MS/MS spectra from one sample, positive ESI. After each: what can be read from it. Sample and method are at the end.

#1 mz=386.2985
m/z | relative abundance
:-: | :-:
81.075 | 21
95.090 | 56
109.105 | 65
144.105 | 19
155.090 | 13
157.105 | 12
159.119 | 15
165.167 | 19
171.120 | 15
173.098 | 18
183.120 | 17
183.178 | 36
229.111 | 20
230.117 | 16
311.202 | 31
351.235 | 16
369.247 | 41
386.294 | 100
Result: Not annotated. Elutes at 5.6 min.

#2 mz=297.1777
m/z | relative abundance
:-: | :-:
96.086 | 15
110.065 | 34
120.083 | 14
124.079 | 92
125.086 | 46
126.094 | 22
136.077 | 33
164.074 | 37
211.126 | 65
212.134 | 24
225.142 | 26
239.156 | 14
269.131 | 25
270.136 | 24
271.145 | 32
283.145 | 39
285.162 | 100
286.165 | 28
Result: Unknown. Elutes at 4.5 min.

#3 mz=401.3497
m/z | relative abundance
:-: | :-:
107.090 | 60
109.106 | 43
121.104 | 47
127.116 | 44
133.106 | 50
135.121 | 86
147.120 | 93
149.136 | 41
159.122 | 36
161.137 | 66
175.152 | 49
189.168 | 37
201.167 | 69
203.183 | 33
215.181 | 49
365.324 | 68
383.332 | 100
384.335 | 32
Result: Unknown. Elutes at 6.0 min.

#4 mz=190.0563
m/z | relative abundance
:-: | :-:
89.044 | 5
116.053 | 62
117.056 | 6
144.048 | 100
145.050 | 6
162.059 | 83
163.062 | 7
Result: C7H12NO3S+; most likely C7H11NO3S as [M+H]+. No structure assigned. Class: Carboxylic acids and derivatives. Elutes at 3.8 min.
Fragment ions: 89.044 C4H9S+; 116.053 C5H10NS+ loss of C2H2O3; 144.048 C6H10NOS+ loss of CH2O2; 162.059 C6H12NO2S+ loss of CO

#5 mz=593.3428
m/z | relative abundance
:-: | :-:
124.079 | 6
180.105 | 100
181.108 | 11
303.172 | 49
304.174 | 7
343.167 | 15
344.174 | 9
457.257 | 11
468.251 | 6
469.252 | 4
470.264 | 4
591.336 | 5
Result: Ion formula C33H45N4O6+; adduct and structure open. Elutes at 5.6 min.

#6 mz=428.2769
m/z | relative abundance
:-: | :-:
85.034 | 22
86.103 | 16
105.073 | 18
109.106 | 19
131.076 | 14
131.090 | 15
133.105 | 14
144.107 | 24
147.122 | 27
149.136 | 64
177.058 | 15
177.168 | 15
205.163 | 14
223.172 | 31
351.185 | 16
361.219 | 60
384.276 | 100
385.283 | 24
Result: Unknown. Elutes at 4.4 min.

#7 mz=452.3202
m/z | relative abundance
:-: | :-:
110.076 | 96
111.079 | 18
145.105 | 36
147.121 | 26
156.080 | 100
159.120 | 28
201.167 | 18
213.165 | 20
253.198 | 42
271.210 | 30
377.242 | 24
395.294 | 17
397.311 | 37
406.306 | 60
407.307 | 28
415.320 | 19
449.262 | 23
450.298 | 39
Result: Not annotated. Elutes at 4.6 min.

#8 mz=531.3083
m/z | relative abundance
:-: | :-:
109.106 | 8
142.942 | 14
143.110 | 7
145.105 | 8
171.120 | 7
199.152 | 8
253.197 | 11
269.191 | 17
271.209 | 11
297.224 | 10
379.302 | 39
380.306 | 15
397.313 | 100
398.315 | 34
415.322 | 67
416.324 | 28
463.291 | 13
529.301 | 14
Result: Ion formula probably C27H48O8P+. A better scan would help confirm this. Elutes at 4.8 min.

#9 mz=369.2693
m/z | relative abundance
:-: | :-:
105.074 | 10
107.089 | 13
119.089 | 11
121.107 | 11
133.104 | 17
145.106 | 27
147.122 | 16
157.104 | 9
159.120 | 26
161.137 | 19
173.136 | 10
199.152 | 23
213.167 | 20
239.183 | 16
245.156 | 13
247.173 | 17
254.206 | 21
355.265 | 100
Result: Candidate ion formulas, none certain: C19H37N4OS+ (92% of fragment height). Elutes at 5.6 min.

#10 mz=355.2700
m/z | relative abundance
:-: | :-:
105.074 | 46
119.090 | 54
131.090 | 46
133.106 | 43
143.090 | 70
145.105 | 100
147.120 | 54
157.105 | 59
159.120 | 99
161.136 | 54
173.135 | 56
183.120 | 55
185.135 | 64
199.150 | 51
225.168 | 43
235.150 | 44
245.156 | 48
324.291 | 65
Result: Candidate ion formulas, none certain: C21H39O2S+ (77% of fragment height). Elutes at 5.2 min.

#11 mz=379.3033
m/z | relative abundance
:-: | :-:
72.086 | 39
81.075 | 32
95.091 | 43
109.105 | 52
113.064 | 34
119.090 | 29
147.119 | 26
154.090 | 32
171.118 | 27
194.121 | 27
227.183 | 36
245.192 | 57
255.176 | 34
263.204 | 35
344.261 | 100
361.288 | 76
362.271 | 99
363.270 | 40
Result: No confident match or formula. Elutes at 5.0 min.

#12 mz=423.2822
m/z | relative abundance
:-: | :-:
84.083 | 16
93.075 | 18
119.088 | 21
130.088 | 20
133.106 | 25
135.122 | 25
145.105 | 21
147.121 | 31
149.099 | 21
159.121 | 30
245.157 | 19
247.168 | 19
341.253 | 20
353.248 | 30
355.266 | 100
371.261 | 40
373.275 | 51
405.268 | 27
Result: Unassigned. Elutes at 5.4 min.

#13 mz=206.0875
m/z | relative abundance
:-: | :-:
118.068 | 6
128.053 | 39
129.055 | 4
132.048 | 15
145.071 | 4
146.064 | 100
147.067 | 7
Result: Candidate ion formulas, none certain: C8H16NO3S+ (77% of fragment height). Elutes at 3.9 min.

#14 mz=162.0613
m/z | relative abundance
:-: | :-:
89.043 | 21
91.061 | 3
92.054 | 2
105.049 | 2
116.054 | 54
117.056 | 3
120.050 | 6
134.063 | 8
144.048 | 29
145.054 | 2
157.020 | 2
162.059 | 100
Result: C6H12NO2S+; most likely C6H11NO2S as [M+H]+. No structure assigned. Elutes at 3.5 min.
Fragment ions: 89.043 C4H9S+ loss of C2H3NO2; 92.054 C3H10NS+ loss of C3H2O2; 116.054 C5H10NS+ loss of CH2O2; 120.050 C4H10NOS+ loss of C2H2O; 134.063 C5H12NOS+ loss of CO; 144.048 C6H10NOS+ loss of H2O; 162.059 C6H12NO2S+ (precursor)

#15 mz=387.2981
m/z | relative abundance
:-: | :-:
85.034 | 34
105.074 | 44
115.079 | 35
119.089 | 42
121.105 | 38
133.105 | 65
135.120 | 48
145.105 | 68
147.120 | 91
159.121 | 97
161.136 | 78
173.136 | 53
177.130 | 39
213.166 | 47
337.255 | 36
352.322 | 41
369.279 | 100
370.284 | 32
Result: No annotation. Elutes at 5.8 min.

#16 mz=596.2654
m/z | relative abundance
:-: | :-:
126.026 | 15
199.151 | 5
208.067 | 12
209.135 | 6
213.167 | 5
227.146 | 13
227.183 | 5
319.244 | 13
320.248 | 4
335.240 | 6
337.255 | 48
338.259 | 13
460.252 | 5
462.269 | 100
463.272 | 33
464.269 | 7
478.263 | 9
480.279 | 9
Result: Tentatively 3-Sulfocholyltaurine, CC(CCC(=O)NCCS(=O)(=O)O)C1CCC2C3C(O)CC4CC(OS(=O)(=O)O)CCC4(C)C3CC(O)C12C or a related isomer (C26H45NO10S2, [M+H]+). Elutes at 4.1 min.
Chance of each structure for C26H45NO10S2 [M+H]+: 3-Sulfocholyltaurine, CC(CCC(=O)NCCS(=O)(=O)O)C1CCC2C3C(O)CC4CC(OS(=O)(=O)O)CCC4(C)C3CC(O)C12C, p=0.40; CC(CCC(=O)NCCS(=O)(=O)O)C1CCC2C3C(OS(=O)(=O)O)CC4CC(O)CCC4(C)C3CC(O)C12C, p=0.13; CC(CCC(=O)NCCS(=O)(=O)O)C1CCC2C3C(OS(=O)(=O)O)C(O)C4CC(O)CCC4(C)C3CCC12C, p=0.06; something else, p=0.41
Fragment ions: 199.151 C12H23S+; 208.067 C7H14NO4S+; 209.135 C16H17+

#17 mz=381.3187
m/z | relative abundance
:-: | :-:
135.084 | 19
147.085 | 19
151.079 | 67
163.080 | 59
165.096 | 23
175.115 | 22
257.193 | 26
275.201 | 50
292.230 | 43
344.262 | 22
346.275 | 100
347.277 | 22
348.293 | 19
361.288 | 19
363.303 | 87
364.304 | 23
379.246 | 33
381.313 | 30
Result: Not annotated. Elutes at 5.3 min.

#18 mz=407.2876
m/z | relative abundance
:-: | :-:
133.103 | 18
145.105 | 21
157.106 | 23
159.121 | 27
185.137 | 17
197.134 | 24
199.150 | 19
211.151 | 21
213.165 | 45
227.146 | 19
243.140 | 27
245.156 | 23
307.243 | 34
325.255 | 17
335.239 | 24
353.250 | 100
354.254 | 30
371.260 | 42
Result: Not annotated. Elutes at 5.2 min.

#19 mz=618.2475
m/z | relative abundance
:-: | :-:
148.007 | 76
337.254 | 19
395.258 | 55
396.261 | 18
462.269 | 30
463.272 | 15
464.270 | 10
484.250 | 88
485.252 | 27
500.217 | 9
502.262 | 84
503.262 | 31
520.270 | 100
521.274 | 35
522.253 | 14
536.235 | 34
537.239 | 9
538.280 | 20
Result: Ion formula probably C26H46NNaO10PS+. Elutes at 4.2 min.
Chance of each structure for C26H46NO10PS [M+Na]+: CC(CCC(=O)NCCS(=O)(=O)O)C1CCC2C3C(O)CC4CC(OP(=O)(O)O)CCC4(C)C3CC(O)C12C, p=0.15; something else, p=0.85
Fragment ions: 148.007 C4H6NO3S+

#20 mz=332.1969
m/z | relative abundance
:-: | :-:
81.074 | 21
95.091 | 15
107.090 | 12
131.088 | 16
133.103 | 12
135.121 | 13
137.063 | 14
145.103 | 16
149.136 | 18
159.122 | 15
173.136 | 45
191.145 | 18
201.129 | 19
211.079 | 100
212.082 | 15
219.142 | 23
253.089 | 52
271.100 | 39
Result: Unknown. Elutes at 4.4 min.

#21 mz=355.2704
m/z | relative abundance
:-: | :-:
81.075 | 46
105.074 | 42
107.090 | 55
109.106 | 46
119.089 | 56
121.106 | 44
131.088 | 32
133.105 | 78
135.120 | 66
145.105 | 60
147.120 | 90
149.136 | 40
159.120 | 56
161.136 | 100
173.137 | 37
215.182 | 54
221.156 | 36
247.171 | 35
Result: Candidate ion formulas, none certain: C21H39O2S+ (62% of fragment height). Elutes at 5.6 min.

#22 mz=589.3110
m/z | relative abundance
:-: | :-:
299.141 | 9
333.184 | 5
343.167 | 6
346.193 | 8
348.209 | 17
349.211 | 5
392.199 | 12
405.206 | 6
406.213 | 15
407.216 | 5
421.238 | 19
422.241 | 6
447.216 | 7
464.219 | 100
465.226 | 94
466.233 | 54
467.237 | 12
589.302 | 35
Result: C33H41N4O6+; most likely C33H40N4O6 as [M+H]+. No structure assigned. Class: Tetrapyrroles and derivatives. Elutes at 4.9 min.
Chance of each structure for C33H40N4O6 [M+H]+: CC=C1C(=CC2=NC(=Cc3[nH]c(CC4NC(=O)C(CC)=C4C)c(C)c3CCC(=O)O)C(CCC(=O)O)=C2C)NC(=O)C1C (in silico), p=0.13; something else, p=0.87
Fragment ions: 299.141 C17H19N2O3+; 343.167 C19H23N2O4+; 346.193 C22H24N3O+; 348.209 C22H26N3O+; 392.199 C23H26N3O3+; 406.213 C24H28N3O3+; 447.216 C28H31O5+; 464.219 C26H30N3O5+; 465.226 C28H33O6+; 466.233 C26H32N3O5+; 589.302 C33H41N4O6+ (precursor)

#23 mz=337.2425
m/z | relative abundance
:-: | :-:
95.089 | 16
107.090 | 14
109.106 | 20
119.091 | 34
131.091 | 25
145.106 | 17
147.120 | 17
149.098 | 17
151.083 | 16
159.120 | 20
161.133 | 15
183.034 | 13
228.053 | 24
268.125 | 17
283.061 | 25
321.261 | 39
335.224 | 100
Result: Ion formula probably C20H33O4+. A better scan would help confirm this. Elutes at 5.8 min.

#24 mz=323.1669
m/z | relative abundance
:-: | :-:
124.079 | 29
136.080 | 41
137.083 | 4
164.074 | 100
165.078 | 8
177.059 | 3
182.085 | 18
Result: Candidate ion formulas, none certain: C13H27N2O5S+ (71% of fragment height). Elutes at 3.6 min.

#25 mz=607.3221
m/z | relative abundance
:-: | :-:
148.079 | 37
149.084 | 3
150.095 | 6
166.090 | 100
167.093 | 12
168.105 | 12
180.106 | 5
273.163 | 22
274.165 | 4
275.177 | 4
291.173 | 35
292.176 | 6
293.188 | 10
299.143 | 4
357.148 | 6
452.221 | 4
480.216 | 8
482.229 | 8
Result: C33H43N4O7+; most likely C33H42N4O7 as [M+H]+. No structure assigned. Much of the strong signal is not assigned to this ion. Elutes at 5.0 min.

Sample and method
Species: Mus musculus
Mass spectrometer: impact
Preparation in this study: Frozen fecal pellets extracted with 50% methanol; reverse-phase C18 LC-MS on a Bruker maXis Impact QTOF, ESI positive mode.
Study design: Fecal metabolomics of mice infected with Trypanosoma cruzi (Chagas disease model) compared with uninfected mice. Feces were collected repeatedly from before infection up to 90 days post-infection.
Sample: health: Chagas disease (infected); method: LC-MS C18 positive ESI, maXis Impact; extract: 50% methanol; treatment: Trypanosoma cruzi infection (CL+Luc); material: feces; infection phase: pre; time: day 0 post-infection; latitude and longitude as deposited: 32.84 N, 117.26 W
Tags: Chagas, fecal, Trypanosoma cruzi
